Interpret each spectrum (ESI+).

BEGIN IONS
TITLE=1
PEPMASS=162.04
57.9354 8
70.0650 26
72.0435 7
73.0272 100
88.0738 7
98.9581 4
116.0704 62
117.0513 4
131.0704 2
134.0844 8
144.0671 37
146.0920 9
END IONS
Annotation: Unknown. Eluted at 19.1 min.

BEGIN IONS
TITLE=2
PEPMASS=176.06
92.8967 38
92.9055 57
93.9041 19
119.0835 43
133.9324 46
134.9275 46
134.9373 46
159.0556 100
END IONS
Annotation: Likely inorganic or metal-containing ion. This scan alone may not settle the call. Eluted at 19.1 min.

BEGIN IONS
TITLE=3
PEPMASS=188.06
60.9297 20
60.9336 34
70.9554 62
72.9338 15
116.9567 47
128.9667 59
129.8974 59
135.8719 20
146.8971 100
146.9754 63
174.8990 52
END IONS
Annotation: Likely inorganic or metal-containing ion. This scan alone may not settle the call. Eluted at 19.1 min.

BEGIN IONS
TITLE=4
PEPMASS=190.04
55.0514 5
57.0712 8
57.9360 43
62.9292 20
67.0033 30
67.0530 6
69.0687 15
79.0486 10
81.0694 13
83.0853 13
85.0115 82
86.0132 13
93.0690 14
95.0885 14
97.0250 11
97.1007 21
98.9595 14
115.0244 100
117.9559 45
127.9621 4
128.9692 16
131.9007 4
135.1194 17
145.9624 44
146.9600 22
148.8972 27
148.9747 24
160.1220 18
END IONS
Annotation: Likely inorganic or metal-containing ion. This scan alone may not settle the call. Eluted at 19.1 min.

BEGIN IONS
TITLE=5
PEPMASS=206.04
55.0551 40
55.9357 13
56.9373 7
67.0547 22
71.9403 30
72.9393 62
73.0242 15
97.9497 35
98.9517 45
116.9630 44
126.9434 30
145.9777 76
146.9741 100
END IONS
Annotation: Likely inorganic or metal-containing ion. This scan alone may not settle the call. Eluted at 19.1 min.

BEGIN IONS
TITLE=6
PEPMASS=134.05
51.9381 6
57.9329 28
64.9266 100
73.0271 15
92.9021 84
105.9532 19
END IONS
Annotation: Likely inorganic or metal-containing ion. Eluted at 19.1 min.

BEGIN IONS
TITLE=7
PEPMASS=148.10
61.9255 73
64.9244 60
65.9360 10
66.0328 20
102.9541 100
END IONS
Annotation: Likely inorganic or metal-containing ion. This scan alone may not settle the call. Eluted at 19.1 min.

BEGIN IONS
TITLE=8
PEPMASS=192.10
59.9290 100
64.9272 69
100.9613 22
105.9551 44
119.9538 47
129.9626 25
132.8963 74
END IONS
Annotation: Likely inorganic or metal-containing ion. This scan alone may not settle the call. Eluted at 19.1 min.

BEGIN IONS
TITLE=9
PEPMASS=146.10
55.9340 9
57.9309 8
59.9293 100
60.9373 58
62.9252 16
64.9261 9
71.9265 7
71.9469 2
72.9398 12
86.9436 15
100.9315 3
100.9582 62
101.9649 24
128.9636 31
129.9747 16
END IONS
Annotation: Likely inorganic or metal-containing ion. Eluted at 19.1 min.

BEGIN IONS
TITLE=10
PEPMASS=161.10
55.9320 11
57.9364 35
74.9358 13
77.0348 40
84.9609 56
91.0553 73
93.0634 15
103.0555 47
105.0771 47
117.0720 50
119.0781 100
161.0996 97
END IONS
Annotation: Likely inorganic or metal-containing ion. This scan alone may not settle the call. Eluted at 19.1 min.

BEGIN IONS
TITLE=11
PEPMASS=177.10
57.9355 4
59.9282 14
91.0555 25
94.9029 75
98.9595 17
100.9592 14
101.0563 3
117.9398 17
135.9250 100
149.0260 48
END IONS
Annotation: Likely inorganic or metal-containing ion. This scan alone may not settle the call. Eluted at 19.1 min.

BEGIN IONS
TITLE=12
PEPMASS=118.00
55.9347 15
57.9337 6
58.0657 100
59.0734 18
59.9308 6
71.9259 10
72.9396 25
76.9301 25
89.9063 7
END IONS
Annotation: Likely inorganic or metal-containing ion. This scan alone may not settle the call. Eluted at 19.2 min.

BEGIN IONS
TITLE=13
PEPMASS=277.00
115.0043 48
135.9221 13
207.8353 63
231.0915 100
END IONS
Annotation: Likely inorganic or metal-containing ion. This scan alone may not settle the call. Eluted at 19.2 min.

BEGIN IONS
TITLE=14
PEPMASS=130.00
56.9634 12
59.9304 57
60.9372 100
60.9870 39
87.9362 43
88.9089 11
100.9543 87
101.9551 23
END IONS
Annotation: Likely inorganic or metal-containing ion. Eluted at 19.2 min.

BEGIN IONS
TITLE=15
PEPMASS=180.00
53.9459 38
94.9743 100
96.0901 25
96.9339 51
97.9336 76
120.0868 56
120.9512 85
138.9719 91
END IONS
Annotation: Likely inorganic or metal-containing ion. This scan alone may not settle the call. Eluted at 19.2 min.

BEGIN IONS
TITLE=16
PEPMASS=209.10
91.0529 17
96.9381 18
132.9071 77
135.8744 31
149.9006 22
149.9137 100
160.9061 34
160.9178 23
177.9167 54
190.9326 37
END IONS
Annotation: Likely inorganic or metal-containing ion. Eluted at 19.2 min.

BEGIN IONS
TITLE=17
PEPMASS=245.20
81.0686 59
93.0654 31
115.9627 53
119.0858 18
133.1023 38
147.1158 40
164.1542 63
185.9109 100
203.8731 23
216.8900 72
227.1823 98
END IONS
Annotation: Likely inorganic or metal-containing ion. This scan alone may not settle the call. Eluted at 19.2 min.

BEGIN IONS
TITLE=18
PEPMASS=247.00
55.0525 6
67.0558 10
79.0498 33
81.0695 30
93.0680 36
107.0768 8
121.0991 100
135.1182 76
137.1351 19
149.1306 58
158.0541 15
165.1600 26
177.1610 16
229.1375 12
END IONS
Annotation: Likely inorganic or metal-containing ion. This scan alone may not settle the call. Eluted at 19.2 min.

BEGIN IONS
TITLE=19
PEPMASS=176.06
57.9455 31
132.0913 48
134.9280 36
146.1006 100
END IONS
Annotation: Likely inorganic or metal-containing ion. This scan alone may not settle the call. Eluted at 19.2 min.

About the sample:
Organism: Mus musculus
Acquired on: ABI Sciex 5600 TripleTOF
Study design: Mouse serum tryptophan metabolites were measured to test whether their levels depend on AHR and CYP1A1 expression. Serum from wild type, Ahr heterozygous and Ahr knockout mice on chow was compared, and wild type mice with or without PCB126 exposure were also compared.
Run details: material: serum; treatment: PCB126; genotype: wild type; chromatography: Reversed phase; ACQUITY UPLC BEH C18 (100 x 2.1mm,1.7um)
Dataset: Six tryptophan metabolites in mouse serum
